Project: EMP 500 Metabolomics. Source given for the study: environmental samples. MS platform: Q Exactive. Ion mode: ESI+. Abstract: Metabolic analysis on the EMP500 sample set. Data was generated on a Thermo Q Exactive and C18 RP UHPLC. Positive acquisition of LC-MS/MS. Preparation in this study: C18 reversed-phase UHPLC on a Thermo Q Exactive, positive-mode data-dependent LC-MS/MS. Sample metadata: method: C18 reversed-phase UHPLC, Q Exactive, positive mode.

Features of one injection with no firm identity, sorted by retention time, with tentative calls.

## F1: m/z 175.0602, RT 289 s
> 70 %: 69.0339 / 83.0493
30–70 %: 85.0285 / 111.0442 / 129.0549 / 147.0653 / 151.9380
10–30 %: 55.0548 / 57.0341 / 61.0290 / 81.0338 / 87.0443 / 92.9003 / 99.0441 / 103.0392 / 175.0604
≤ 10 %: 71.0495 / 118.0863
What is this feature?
C7H11O5+; most likely C7H10O5 as [M+H]+. No structure assigned. Estimated probability 0.73.
Peak assignments: 175.0604: precursor | 147.0653: C6H11O4+ loss of CO | 129.0549: C6H9O3+ loss of CH2O2 | 111.0442: C6H7O2+ loss of CH2O2 + H2O | 103.0392: C4H7O3+ loss of C3H4O2 | 99.0441: C5H7O2+ loss of C2H4O3 | 87.0443: C4H7O2+ loss of C3H4O3 | 85.0285: C4H5O2+ loss of C3H6O3 | 83.0493: C5H7O+ loss of C2H4O4 | 81.0338: C5H5O+ loss of C2H6O4 | 71.0495: C4H7O+ | 69.0339: C4H5O+ | 61.0290: C2H5O2+ | 57.0341: C3H5O+ | 55.0548: C4H7+
Chance of each structure: 41% O=COC1COC2C(O)COC12 as [M+H]+ | 6% [2-(3,4-dihydroxyoxolan-2-yl)-2-hydroxyethyl] formate, O=COCC(O)C1OCC(O)C1O as [M+H-H2O]+ | 6% 3,5,10,11-tetraoxatricyclo[6.2.1.02,6]undecan-7-ol, OC1C2COC(O2)C2OCOC12 as [M+H]+ | 47% not listed

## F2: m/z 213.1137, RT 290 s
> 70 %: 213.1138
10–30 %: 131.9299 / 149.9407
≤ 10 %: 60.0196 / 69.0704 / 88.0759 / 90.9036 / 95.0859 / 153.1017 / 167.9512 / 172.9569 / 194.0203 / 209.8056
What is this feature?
Reads as inorganic or metal-containing ion. Estimated probability 0.80.

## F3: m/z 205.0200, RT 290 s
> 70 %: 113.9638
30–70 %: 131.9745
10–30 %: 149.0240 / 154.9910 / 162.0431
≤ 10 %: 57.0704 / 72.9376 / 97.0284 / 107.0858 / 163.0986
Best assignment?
Reads as inorganic or metal-containing ion. Estimated probability 0.80.

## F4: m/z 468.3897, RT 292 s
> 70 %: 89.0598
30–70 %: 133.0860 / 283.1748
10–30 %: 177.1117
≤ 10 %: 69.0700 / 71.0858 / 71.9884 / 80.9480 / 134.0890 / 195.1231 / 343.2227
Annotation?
C24H54NO7+; most likely C24H50O7 as [M+NH4]+. No structure assigned. Estimated probability 0.89.
Peak assignments: 283.1748: C12H27O7+
Chance of each structure for C24H50O7 [M+NH4]+: 15% Hexaethylene glycol monododecyl ether, CCCCCCCCCCCCOCCOCCOCCOCCOCCOCCO | 5% CCCCCCCCCCC(C)OCCOCCOCCOCCOCCOCCO (in silico) | 4% CCCCCCCC(CCCC)OCCOCCOCCOCCOCCOCCO | 76% not listed

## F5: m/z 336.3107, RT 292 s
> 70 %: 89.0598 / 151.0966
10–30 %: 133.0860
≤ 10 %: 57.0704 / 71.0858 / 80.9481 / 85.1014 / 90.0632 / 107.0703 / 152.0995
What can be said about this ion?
Likely Triethylene Glycol Monododecyl Ether, CCCCCCCCCCCCOCCOCCOCCO or a close isomer (C18H38O4, [M+NH4]+). Estimated probability 0.78.
Peak assignments: 151.0966: C6H15O4+ | 107.0703: C4H11O3+
Chance of each structure for C18H38O4 [M+NH4]+: 78% Triethylene Glycol Monododecyl Ether, CCCCCCCCCCCCOCCOCCOCCO | 5% 2-[2-(2-dodecan-2-yloxyethoxy)ethoxy]ethanol, CCCCCCCCCCC(C)OCCOCCOCCO | 4% 2-[2-(2-dodecan-3-yloxyethoxy)ethoxy]ethanol, CCCCCCCCCC(CC)OCCOCCOCCO | 13% not listed

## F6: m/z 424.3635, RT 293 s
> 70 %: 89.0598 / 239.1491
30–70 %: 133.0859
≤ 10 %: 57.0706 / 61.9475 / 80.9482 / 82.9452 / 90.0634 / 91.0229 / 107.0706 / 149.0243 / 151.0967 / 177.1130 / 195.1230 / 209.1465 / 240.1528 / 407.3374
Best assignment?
Likely Laureth-5, CCCCCCCCCCCCOCCOCCOCCOCCOCCO or a close isomer (C22H46O6, [M+NH4]+). Likely class: Organooxygen compounds. Estimated probability 0.78.
Peak assignments: 239.1491: C10H23O6+
Chance of each structure for C22H46O6 [M+NH4]+: 49% Laureth-5, CCCCCCCCCCCCOCCOCCOCCOCCOCCO | 17% CCCCCCCCCCC(C)OCCOCCOCCOCCOCCO | 9% CCCCCCCCCC(CC)OCCOCCOCCOCCOCCO | 4% CCCCCCCC(CCCC)OCCOCCOCCOCCOCCO | 21% not listed

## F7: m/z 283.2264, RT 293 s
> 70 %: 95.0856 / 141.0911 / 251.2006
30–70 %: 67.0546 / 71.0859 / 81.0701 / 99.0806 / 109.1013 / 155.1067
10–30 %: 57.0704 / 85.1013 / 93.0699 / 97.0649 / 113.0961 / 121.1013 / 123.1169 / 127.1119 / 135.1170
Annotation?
A weak lead: FA 16:2;O methyl ester, C17H30O3, [M+H]+. Estimated probability 0.52.
Peak assignments: 251.2006: C16H27O2+ loss of CH4O | 155.1067: C9H15O2+ | 141.0911: C8H13O2+ | 135.1170: C10H15+ | 127.1119: C8H15O+ | 123.1169: C9H15+ | 121.1013: C9H13+ | 113.0961: C7H13O+ | 109.1013: C8H13+ | 99.0806: C6H11O+ | 97.0649: C6H9O+ | 95.0856: C7H11+ | 93.0699: C7H9+ | 85.1013: C6H13+ | 81.0701: C6H9+ | 71.0859: C5H11+ | 67.0546: C5H7+ | 57.0704: C4H9+

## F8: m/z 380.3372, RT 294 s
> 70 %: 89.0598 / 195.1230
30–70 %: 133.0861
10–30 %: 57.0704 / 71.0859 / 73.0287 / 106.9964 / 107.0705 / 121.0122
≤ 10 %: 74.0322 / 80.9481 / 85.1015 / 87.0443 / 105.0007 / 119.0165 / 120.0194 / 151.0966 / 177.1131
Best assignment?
[M+NH4]+ of C20H42O5; a weak lead is 3,6,9,12-Tetraoxatetracosan-1-ol, CCCCCCCCCCCCOCCOCCOCCOCCO or something close to it. Estimated probability 0.66.
Peak assignments: 195.1230: C8H19O5+ | 151.0966: C6H15O4+ | 107.0705: C4H11O3+ | 87.0443: C4H7O2+ | 85.1015: C6H13+ | 73.0287: C3H5O2+ | 71.0859: C5H11+ | 57.0704: C4H9+
Chance of each structure for C20H42O5 [M+NH4]+: 66% 3,6,9,12-Tetraoxatetracosan-1-ol, CCCCCCCCCCCCOCCOCCOCCOCCO | 9% 2-[2-[2-(2-dodecan-2-yloxyethoxy)ethoxy]ethoxy]ethanol, CCCCCCCCCCC(C)OCCOCCOCCOCCO | 6% 2-[2-[2-(2-dodecan-3-yloxyethoxy)ethoxy]ethoxy]ethanol, CCCCCCCCCC(CC)OCCOCCOCCOCCO | 19% not listed

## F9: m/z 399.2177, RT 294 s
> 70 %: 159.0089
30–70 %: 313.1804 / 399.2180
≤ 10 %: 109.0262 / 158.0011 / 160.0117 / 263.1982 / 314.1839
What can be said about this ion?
Best ion formula, uncertain: C19H36NaO5S+. Estimated probability 0.71.
Peak assignments: 399.2180: precursor | 313.1804: C15H30NaO3S+ loss of C4H6O2 | 263.1982: C15H28NaO2+ | 159.0089: C4H8NaO3S+ | 109.0262: C4H6NaO2+

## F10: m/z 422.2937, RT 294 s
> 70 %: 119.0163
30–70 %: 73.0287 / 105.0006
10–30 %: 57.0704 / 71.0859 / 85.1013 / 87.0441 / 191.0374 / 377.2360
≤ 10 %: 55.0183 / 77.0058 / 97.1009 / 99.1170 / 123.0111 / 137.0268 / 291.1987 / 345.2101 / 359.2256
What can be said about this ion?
C21H44NO5S+; most likely C21H40O5S as [M+NH4]+. No structure assigned. Estimated probability 0.86.
Peak assignments: 377.2360: C19H37O5S+ loss of C2H7N | 191.0374: C7H11O4S+ | 137.0268: C4H9O3S+ | 119.0163: C4H7O2S+ | 105.0006: C3H5O2S+ | 87.0441: C4H7O2+ | 85.1013: C6H13+ | 73.0287: C3H5O2+ | 71.0859: C5H11+ | 57.0704: C4H9+ | 55.0183: C3H3O+

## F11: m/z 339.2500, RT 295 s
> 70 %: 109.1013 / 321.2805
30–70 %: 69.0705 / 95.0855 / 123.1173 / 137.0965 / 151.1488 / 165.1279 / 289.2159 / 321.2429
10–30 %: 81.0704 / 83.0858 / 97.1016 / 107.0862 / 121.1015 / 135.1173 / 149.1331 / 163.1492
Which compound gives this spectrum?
Best ion formula, uncertain: C18H36NaO4+. This ion alone may not settle the call. Estimated probability 0.81.
Peak assignments: 165.1279: C11H17O+ | 163.1492: C12H19+ | 151.1488: C11H19+ | 149.1331: C11H17+ | 137.0965: C9H13O+ | 135.1173: C10H15+ | 123.1173: C9H15+ | 121.1015: C9H13+ | 109.1013: C8H13+ | 107.0862: C8H11+ | 97.1016: C7H13+ | 95.0855: C7H11+ | 83.0858: C6H11+ | 81.0704: C6H9+ | 69.0705: C5H9+

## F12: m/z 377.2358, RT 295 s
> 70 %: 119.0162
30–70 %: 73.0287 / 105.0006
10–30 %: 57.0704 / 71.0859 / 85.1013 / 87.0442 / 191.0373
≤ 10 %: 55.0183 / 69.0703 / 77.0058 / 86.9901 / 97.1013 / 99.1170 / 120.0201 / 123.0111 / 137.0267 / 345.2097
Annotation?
C19H37O5S+; most likely C19H36O5S as [M+H]+. No structure assigned. Estimated probability 0.89.
Peak assignments: 191.0373: C7H11O4S+ | 137.0267: C4H9O3S+ | 119.0162: C4H7O2S+ | 105.0006: C3H5O2S+ | 87.0442: C4H7O2+ | 85.1013: C6H13+ | 77.0058: C2H5OS+ | 73.0287: C3H5O2+ | 71.0859: C5H11+ | 57.0704: C4H9+ | 55.0183: C3H3O+

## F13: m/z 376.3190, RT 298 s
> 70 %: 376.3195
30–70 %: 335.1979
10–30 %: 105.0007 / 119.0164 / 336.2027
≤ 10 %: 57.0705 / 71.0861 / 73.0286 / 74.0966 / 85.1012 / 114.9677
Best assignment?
Best ion formula, uncertain: C24H42NO2+. This scan alone may not settle the call. Much of the strong signal is not assigned to this ion.

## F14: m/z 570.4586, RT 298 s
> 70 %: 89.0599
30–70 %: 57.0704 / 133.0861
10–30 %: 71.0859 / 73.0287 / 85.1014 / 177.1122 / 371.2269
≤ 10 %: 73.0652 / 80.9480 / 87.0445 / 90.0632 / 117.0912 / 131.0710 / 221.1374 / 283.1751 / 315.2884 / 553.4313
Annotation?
[M+NH4]+ of C29H60O9; a weak lead is CCCCCCCCCCCCCOCCOCCOCCOCCOCCOCCOCCOCCO or something close to it. Estimated probability 0.54.
Peak assignments: 371.2269: C16H35O9+ | 177.1122: C8H17O4+ | 133.0861: C6H13O3+ | 117.0912: C6H13O2+ | 89.0599: C4H9O2+ | 85.1014: C6H13+ | 73.0287: C3H5O2+ | 71.0859: C5H11+ | 57.0704: C4H9+
Chance of each structure for C29H60O9 [M+NH4]+: 54% CCCCCCCCCCCCCOCCOCCOCCOCCOCCOCCOCCOCCO | 5% CC(C)CCCCCCCCCCOCCOCCOCCOCCOCCOCCOCCOCCO | 4% CCCCCCCCCCCC(C)OCCOCCOCCOCCOCCOCCOCCOCCO | 37% not listed

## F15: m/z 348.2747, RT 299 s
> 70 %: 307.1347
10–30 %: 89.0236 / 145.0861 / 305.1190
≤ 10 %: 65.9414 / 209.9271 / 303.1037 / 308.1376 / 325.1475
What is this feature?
Composition C18H38NO5+; not identified further. This scan alone may not settle the call. Much of the strong signal is not assigned to this ion.

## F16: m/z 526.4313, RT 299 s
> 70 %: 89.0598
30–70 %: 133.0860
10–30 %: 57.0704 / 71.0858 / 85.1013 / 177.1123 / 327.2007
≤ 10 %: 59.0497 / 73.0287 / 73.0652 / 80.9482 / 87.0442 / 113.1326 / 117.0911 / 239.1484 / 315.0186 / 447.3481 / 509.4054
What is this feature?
Likely CCCCCCCCCCCCCOCCOCCOCCOCCOCCOCCOCCO or a close isomer (C27H56O8, [M+NH4]+). Estimated probability 0.70.
Peak assignments: 509.4054: C27H57O8+ loss of NH3 | 327.2007: C14H31O8+ | 85.1013: C6H13+ | 71.0858: C5H11+ | 59.0497: C3H7O+ | 57.0704: C4H9+
Chance of each structure for C27H56O8 [M+NH4]+: 70% CCCCCCCCCCCCCOCCOCCOCCOCCOCCOCCOCCO | 4% CC(C)CCCCCCCCCCOCCOCCOCCOCCOCCOCCOCCO | 26% not listed

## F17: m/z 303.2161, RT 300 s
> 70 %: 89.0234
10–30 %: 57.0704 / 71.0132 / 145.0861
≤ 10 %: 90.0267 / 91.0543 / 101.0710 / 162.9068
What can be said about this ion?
Tentatively dibutyl 2-butoxybutanedioate, CCCCOC(=O)CC(OCCCC)C(=O)OCCCC (C16H30O5, [M+H]+). Estimated probability 0.60.
Peak assignments: 145.0861: C7H13O3+ | 89.0234: C3H5O3+ | 71.0132: C3H3O2+ | 57.0704: C4H9+
Chance of each structure for C16H30O5 [M+H]+: 60% dibutyl 2-butoxybutanedioate, CCCCOC(=O)CC(OCCCC)C(=O)OCCCC | 9% bis(2-methylpropyl) 2-(2-methylpropoxy)butanedioate, CC(C)COC(=O)CC(OCC(C)C)C(=O)OCC(C)C | 31% not listed

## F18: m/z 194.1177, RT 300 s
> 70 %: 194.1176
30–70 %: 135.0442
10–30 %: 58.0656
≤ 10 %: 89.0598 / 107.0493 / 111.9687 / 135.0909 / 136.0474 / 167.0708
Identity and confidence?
C11H16NO2+; most likely C11H16NO2 as [M]+. No structure assigned. Estimated probability 0.88.
Peak assignments: 194.1176: precursor | 135.0442: C8H7O2+ loss of C3H9N | 107.0493: C7H7O+ loss of C4H9NO | 58.0656: C3H8N+
Chance of each structure for C11H16NO2 [M]+: 57% (4-carboxyphenyl)methyl-trimethylazanium, C[N+](C)(C)Cc1ccc(C(=O)O)cc1 | 6% (3-carboxyphenyl)methyl-trimethylazanium, C[N+](C)(C)Cc1cccc(C(=O)O)c1 | 37% not listed

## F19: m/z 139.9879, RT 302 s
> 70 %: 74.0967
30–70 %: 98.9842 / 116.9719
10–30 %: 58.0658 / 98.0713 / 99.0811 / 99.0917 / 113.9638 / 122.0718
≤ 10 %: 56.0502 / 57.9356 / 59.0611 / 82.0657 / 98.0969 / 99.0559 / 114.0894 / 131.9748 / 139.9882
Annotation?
Reads as inorganic or metal-containing ion. This scan alone may not settle the call. Estimated probability 0.78.

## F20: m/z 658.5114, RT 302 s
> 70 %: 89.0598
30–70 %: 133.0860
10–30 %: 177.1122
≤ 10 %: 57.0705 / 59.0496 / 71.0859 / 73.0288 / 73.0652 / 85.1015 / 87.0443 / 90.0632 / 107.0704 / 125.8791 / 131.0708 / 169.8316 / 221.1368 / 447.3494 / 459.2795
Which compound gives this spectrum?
C33H72NO11+; most likely C33H68O11 as [M+NH4]+. No structure assigned. Estimated probability 0.78.
Peak assignments: 459.2795: C20H43O11+ | 177.1122: C8H17O4+ | 133.0860: C6H13O3+ | 89.0598: C4H9O2+ | 87.0443: C4H7O2+ | 71.0859: C5H11+ | 57.0705: C4H9+
Chance of each structure for C33H68O11 [M+NH4]+: 23% C13-Alcohol-10-ethoxylate, CCCCCCCCCCCCCOCCOCCOCCOCCOCCOCCOCCOCCOCCOCCO | 20% CCCCCCCCCCCC(C)OCCOCCOCCOCCOCCOCCOCCOCCOCCOCCO | 5% CC(C)CCCCCCCCCCOCCOCCOCCOCCOCCOCCOCCOCCOCCOCCO | 52% not listed

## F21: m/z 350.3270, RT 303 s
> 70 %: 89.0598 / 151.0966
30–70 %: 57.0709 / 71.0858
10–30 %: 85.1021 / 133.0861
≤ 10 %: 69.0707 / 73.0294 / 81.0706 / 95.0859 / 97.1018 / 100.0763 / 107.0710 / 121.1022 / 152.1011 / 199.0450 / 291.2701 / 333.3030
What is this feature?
[M+NH4]+ of C19H40O4; a weak lead is 2-[2-(2-tridecoxyethoxy)ethoxy]ethanol, CCCCCCCCCCCCCOCCOCCOCCO or something close to it. Estimated probability 0.58.
Peak assignments: 151.0966: C6H15O4+ | 85.1021: C6H13+ | 71.0858: C5H11+ | 69.0707: C5H9+ | 57.0709: C4H9+
Chance of each structure for C19H40O4 [M+NH4]+: 58% 2-[2-(2-tridecoxyethoxy)ethoxy]ethanol, CCCCCCCCCCCCCOCCOCCOCCO | 7% 2-[2-[2-(11-methyldodecoxy)ethoxy]ethoxy]ethanol, CC(C)CCCCCCCCCCOCCOCCOCCO | 35% not listed

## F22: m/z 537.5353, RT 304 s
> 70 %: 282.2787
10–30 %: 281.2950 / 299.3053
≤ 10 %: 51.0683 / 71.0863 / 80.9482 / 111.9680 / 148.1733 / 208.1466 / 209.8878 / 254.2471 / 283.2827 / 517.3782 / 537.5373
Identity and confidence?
[M+H]+ of C34H68N2O2; a weak lead is N-[2-(hexadecanoylamino)ethyl]hexadecanamide, CCCCCCCCCCCCCCCC(=O)NCCNC(=O)CCCCCCCCCCCCCCC or something close to it. Estimated probability 0.68.
Peak assignments: 537.5373: precursor | 299.3053: C18H39N2O+ | 282.2787: C18H36NO+ | 281.2950: C18H37N2+
Chance of each structure for C34H68N2O2 [M+H]+: 68% N-[2-(hexadecanoylamino)ethyl]hexadecanamide, CCCCCCCCCCCCCCCC(=O)NCCNC(=O)CCCCCCCCCCCCCCC | 32% not listed

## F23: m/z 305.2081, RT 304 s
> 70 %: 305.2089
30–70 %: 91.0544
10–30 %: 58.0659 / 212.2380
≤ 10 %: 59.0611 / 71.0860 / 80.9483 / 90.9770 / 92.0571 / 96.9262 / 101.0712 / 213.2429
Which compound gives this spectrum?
C17H30NaO3+; most likely C17H30O3 as [M+Na]+. No structure assigned. This scan alone may not settle the call. Estimated probability 0.81.
Peak assignments: 305.2089: precursor | 91.0544: C7H7+ | 71.0860: C5H11+

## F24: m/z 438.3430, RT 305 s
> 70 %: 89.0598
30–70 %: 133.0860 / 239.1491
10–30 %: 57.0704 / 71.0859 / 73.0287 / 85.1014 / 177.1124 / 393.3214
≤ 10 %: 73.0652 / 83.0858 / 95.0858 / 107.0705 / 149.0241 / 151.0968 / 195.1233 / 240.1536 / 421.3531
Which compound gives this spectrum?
C22H48NO7+; most likely C22H44O7 as [M+NH4]+. No structure assigned. Estimated probability 0.85.
Peak assignments: 393.3214: C21H45O6+ loss of CH3NO | 239.1491: C10H23O6+ | 195.1233: C8H19O5+ | 177.1124: C8H17O4+ | 133.0860: C6H13O3+ | 89.0598: C4H9O2+ | 85.1014: C6H13+ | 73.0287: C3H5O2+ | 71.0859: C5H11+ | 57.0704: C4H9+

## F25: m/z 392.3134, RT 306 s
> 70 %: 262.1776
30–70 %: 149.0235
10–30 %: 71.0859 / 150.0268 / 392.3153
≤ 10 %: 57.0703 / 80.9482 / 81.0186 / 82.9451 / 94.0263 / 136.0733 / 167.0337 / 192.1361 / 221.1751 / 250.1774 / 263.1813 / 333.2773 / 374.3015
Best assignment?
Likely the lipid FA 18:1 amide of diethanolamine (C22H43NO3, [M+Na]+). This ion alone may not settle the call. Estimated probability 0.76.
Peak assignments: 392.3153: precursor | 262.1776: C14H25NNaO2+ | 94.0263: C3H5NNaO+ | 71.0859: C5H11+ | 57.0703: C4H9+
